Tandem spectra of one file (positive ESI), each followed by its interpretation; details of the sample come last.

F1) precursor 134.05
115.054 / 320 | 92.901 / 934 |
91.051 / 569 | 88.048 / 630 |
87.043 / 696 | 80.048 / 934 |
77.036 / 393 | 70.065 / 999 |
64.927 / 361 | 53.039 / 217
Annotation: Likely inorganic or metal-containing ion. This scan alone may not settle the call. Elutes at 397 s.

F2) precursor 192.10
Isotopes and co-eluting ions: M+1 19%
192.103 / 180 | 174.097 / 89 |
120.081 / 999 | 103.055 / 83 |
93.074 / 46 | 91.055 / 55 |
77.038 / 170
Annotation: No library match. No formula scored well. Fragments with one fitting formula: 120.081 C8H10N+. Possible markers: 120.081 (phenylalanine immonium). Elutes at 397 s.

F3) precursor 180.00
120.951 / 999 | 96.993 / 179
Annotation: Likely inorganic or metal-containing ion. This scan alone may not settle the call. Elutes at 398 s.

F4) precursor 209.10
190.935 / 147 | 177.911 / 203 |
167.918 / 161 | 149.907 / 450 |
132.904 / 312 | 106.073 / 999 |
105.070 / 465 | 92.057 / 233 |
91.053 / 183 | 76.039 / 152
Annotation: Likely inorganic or metal-containing ion. This scan alone may not settle the call. The spectrum may be mixed. Elutes at 401 s.

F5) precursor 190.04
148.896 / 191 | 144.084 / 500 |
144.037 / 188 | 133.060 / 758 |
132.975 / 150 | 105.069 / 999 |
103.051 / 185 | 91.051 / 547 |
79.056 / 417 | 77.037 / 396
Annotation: Likely inorganic or metal-containing ion. This scan alone may not settle the call. Elutes at 402 s.

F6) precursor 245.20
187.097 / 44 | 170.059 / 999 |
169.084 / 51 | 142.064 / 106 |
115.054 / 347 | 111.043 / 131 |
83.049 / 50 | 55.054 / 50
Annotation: Likely inorganic or metal-containing ion. This scan alone may not settle the call. Elutes at 404 s.

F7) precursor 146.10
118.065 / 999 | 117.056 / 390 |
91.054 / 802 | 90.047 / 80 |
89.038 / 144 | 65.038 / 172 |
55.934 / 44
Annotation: Likely inorganic or metal-containing ion. This scan alone may not settle the call. Elutes at 405 s.

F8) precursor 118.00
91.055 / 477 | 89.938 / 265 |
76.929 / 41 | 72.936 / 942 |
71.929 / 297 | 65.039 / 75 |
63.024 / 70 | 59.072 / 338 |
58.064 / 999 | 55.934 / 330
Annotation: Likely inorganic or metal-containing ion. Elutes at 406 s.

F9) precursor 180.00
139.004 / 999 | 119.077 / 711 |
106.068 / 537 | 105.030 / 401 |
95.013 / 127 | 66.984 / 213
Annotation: Likely inorganic or metal-containing ion. This scan alone may not settle the call. Elutes at 406 s.

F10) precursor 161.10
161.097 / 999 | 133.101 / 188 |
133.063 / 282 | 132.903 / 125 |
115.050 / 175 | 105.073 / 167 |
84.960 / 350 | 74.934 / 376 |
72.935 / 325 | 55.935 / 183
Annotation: Likely inorganic or metal-containing ion. This scan alone may not settle the call. Elutes at 408 s.

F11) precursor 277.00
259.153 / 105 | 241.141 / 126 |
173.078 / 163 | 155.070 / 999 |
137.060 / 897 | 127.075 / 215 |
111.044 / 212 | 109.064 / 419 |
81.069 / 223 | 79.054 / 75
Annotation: Likely inorganic or metal-containing ion. This scan alone may not settle the call. Elutes at 408 s.

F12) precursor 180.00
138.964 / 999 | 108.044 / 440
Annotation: Likely inorganic or metal-containing ion. This scan alone may not settle the call. Elutes at 409 s.

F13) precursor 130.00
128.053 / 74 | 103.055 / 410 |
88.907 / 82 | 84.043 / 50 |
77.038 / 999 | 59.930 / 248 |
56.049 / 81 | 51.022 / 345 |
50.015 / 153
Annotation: Likely inorganic or metal-containing ion. This scan alone may not settle the call. Elutes at 411 s.

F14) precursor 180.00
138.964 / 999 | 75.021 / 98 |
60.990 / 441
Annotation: Likely inorganic or metal-containing ion. This scan alone may not settle the call. Elutes at 414 s.

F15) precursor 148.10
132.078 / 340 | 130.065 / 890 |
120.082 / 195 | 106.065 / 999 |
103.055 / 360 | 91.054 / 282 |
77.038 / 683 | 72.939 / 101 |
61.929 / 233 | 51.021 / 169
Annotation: Likely inorganic or metal-containing ion. This scan alone may not settle the call. Elutes at 420 s.

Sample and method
Organism: Mus musculus
Mass spectrometer: ABI Sciex 5600 TripleTOF
Treatment: none (chow diet)
Genotype: wild type
Material: serum
Sample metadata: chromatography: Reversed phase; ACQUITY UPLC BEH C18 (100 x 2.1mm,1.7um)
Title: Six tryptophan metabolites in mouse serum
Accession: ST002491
